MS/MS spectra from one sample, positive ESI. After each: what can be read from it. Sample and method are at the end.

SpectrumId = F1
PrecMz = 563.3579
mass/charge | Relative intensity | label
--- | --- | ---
81.0702 | 5 | C6H9+
93.0700 | 4 | C7H9+
95.0494 | 3 | C6H7O+
95.0857 | 5 | C7H11+
105.0701 | 3 | C8H9+
107.0857 | 5 | C8H11+
109.1014 | 3 | C8H13+
119.0857 | 3 | C9H11+
121.1013 | 3 | C9H13+
125.0964 | 5 | C8H13O+
149.0963 | 3 | C10H13O+
193.1204 | 3 | 
363.2150 | 7 | 
421.2577 | 11 | C24H37O6+
447.2743 | 11 | C26H39O6+
505.3148 | 8 | C29H45O7+
545.3494 | 3 | C32H49O7+
563.3588 | 100 | C32H51O8+ precursor
Annotation: Best ion formula, uncertain: C32H51O8+. Estimated probability 0.80. Retention 699 s.
Possible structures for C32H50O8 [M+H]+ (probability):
- 0.20 C=C1C=C(C)C(C)(O)CC(O)CC(=O)C(O)C(O)C(C)CC(C)OC(=O)C(C)=CCCC=CC2OC2CC(C)C1
- 0.06 amphidinolide H, C=C1C=C(C)C(C)CC(O)CC(=O)C(O)C(O)C(C)CC(CO)OC(=O)C(C)=CCCC=CC2OC2CC(C)C1
- 0.03 C=C1CC(C)CC2OC2C=CCCC=C(C)C(=O)OC(C)CC(C)C(O)C(O)C(=O)CC(O)CC(C)(O)C=C1C
- 0.71 other

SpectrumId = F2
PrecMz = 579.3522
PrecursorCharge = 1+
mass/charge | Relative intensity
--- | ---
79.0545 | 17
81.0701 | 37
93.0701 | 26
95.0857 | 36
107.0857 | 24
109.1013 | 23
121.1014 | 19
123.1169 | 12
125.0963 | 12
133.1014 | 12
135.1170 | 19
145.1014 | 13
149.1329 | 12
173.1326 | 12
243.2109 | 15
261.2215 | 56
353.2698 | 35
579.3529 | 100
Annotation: Ranked ion formulas (unconfirmed): C32H51O9+ (score 0.74, explains 100%). Assuming C32H51O9+: peaks explained: 353.2698 C21H37O4+, 261.2215 C18H29O+, 243.2109 C18H27+, 173.1326 C13H17+, 149.1329 C11H17+, 145.1014 C11H13+, 135.1170 C10H15+, 133.1014 C10H13+, 125.0963 C8H13O+, 123.1169 C9H15+, 121.1014 C9H13+, 109.1013 C8H13+, 107.0857 C8H11+, 95.0857 C7H11+, 93.0701 C7H9+, 81.0701 C6H9+, 79.0545 C6H7+. Retention 712 s.

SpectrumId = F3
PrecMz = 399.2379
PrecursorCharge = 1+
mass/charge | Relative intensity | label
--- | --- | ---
79.0546 | 12 | C6H7+
81.0701 | 23 | C6H9+
83.0858 | 30 | C6H11+
93.0701 | 8 | C7H9+
95.0857 | 8 | C7H11+
97.1013 | 71 | C7H13+
107.0857 | 20 | C8H11+
109.1013 | 100 | C8H13+
111.0807 | 8 | C7H11O+
119.0856 | 9 | C9H11+
125.0963 | 67 | C8H13O+
135.0804 | 7 | C9H11O+
155.1069 | 8 | C9H15O2+
171.1021 | 8 | C9H15O3+
173.1175 | 23 | C9H17O3+
189.1124 | 56 | C9H17O4+
227.1281 | 28 | C12H19O4+
399.2389 | 71 | C21H35O7+ precursor
Annotation: Likely formula C21H34O7 ([M+H]+, ion C21H35O7+). Estimated probability 0.74. Retention 698 s.

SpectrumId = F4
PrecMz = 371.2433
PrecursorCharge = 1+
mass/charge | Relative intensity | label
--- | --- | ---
79.0545 | 22 | C6H7+
81.0702 | 22 | C6H9+
83.0858 | 38 | C6H11+
93.0701 | 8 | C7H9+
95.0857 | 8 | C7H11+
97.1014 | 100 | C7H13+
107.0857 | 34 | C8H11+
109.1014 | 56 | C8H13+
111.0806 | 6 | C7H11O+
125.0963 | 98 | C8H13O+
127.1119 | 47 | C8H15O+
135.0808 | 8 | C9H11O+
143.1067 | 9 | C8H15O2+
171.1019 | 10 | C9H15O3+
173.1176 | 9 | C9H17O3+
189.1124 | 67 | C9H17O4+
227.1283 | 26 | C12H19O4+
371.2439 | 90 | C20H35O6+ precursor
Annotation: Likely formula C20H34O6 ([M+H]+, ion C20H35O6+). Estimated probability 0.80. Retention 692 s.

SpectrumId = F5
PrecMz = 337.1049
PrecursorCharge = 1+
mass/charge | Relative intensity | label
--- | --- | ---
79.0545 | 4 | C6H7+
81.0702 | 13 | C6H9+
83.0856 | 4 | C6H11+
91.0544 | 3 | C7H7+
93.0701 | 7 | C7H9+
95.0857 | 11 | C7H11+
97.1013 | 3 | C7H13+
105.0702 | 3 | C8H9+
107.0857 | 5 | C8H11+
109.1013 | 6 | C8H13+
119.0859 | 4 | C9H11+
121.1014 | 4 | C9H13+
123.0803 | 3 | C8H11O+
125.0964 | 3 | C8H13O+
133.1014 | 4 | C10H13+
151.1122 | 3 | C10H15O+
291.1952 | 2 | 
337.1049 | 100 | C18H18NaO5+ precursor
Annotation: Likely formula C18H18O5 ([M+Na]+, ion C18H18NaO5+). Estimated probability 0.77. Retention 716 s.

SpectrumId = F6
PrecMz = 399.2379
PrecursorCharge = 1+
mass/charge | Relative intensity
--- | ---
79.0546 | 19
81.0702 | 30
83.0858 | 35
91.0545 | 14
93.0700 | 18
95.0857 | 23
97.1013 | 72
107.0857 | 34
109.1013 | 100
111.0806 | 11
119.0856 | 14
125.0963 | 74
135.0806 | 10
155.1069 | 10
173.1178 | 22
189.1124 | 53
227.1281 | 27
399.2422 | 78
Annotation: Ranked ion formulas (unconfirmed): C21H35O7+ (score 0.89, explains 100%). Assuming C21H35O7+: main product ions: 227.1281 C12H19O4+, 189.1124 C9H17O4+, 173.1178 C9H17O3+, 155.1069 C9H15O2+, 135.0806 C9H11O+, 125.0963 C8H13O+, 119.0856 C9H11+, 111.0806 C7H11O+, 109.1013 C8H13+, 107.0857 C8H11+, 97.1013 C7H13+, 95.0857 C7H11+, 93.0700 C7H9+, 91.0545 C7H7+, 83.0858 C6H11+, 81.0702 C6H9+, 79.0546 C6H7+. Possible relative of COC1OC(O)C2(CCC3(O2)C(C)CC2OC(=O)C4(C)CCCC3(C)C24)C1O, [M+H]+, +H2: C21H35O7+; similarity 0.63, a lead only. Retention 710 s.

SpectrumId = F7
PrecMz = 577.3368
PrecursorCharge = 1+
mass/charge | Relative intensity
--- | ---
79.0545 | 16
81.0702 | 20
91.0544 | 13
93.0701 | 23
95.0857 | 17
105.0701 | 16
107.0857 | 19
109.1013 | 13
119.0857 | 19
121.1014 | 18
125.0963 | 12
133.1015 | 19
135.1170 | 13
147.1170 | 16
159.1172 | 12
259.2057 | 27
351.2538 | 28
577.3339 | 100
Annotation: Ranked ion formulas (unconfirmed): C32H49O9+ (score 0.78, explains 100%). Assuming C32H49O9+: fragments: 351.2538 C21H35O4+, 259.2057 C18H27O+, 159.1172 C12H15+, 147.1170 C11H15+, 135.1170 C10H15+, 133.1015 C10H13+, 125.0963 C8H13O+, 121.1014 C9H13+, 119.0857 C9H11+, 109.1013 C8H13+, 107.0857 C8H11+, 105.0701 C8H9+, 95.0857 C7H11+, 93.0701 C7H9+, 91.0544 C7H7+, 81.0702 C6H9+, 79.0545 C6H7+. Retention 703 s.

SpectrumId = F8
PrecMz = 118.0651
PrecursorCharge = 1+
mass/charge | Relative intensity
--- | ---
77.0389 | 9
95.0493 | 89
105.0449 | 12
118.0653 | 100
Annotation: Best ion formula, uncertain: C8H8N+. Retention 696 s.

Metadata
Source: Solanum lycopersicum
MS platform: Q Exactive
Preparation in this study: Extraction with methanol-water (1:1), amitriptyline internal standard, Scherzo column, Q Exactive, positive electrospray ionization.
Sample: extract: methanol-water (1:1); method: Scherzo column, positive ESI, Q Exactive; material: Placenta
Dataset: Tomato Endophyte Positive Mode
Accession: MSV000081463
